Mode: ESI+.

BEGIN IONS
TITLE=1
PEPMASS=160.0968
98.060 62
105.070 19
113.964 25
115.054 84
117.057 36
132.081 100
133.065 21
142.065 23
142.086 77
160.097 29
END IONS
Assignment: C7H14NO3+; most likely C7H13NO3 as [M+H]+. No structure assigned. RT = 1.1 min

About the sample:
Species: Mus musculus
Instrument: Q Exactive
Study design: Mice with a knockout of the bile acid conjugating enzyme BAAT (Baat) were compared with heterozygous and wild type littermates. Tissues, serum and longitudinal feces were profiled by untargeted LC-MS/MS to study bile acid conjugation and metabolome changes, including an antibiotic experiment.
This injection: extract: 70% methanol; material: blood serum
Data set: BAAT knockout mouse metabolome
Tags: Mouse, bile acid, BAAT
